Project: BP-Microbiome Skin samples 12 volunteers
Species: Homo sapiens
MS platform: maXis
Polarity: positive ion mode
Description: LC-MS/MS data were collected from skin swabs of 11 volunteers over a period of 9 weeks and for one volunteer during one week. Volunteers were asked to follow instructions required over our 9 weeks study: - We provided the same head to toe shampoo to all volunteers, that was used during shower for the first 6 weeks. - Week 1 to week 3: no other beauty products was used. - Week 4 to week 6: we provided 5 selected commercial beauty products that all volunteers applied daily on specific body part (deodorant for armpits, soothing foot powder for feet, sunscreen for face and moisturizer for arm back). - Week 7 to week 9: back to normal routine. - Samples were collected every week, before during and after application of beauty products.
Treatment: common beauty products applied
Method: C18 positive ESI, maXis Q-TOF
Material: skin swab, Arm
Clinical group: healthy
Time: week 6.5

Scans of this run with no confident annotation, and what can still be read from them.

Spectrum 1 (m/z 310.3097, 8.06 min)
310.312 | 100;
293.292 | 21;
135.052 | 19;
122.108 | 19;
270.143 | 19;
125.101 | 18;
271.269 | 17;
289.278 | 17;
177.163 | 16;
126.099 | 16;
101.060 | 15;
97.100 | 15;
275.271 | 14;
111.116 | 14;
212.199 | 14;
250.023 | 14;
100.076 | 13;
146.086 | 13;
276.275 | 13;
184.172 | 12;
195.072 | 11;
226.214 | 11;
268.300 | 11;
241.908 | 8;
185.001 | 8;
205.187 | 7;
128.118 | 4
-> Mass differences fit H2O + NH3 to 275.271, C2H2O to 268.300. Fragments with one fitting formula: 111.116 C8H15+, 97.100 C7H13+.

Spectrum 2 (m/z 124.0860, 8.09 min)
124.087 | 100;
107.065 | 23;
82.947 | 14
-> Composition C6H10N3+; not identified further. This scan alone may not settle the call.

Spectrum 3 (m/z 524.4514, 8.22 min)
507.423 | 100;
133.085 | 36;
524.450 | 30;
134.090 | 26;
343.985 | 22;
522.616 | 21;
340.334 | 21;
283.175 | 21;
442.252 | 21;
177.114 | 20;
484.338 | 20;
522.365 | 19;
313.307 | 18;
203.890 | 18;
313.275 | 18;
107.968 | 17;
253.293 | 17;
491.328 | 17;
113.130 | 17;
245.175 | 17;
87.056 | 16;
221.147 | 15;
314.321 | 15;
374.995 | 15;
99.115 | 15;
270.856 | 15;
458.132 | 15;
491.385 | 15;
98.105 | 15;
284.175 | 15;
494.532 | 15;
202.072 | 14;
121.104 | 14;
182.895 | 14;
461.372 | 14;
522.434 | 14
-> Ion formula probably C28H62NO7+. Some main peaks are unassigned, so the spectrum may be mixed.
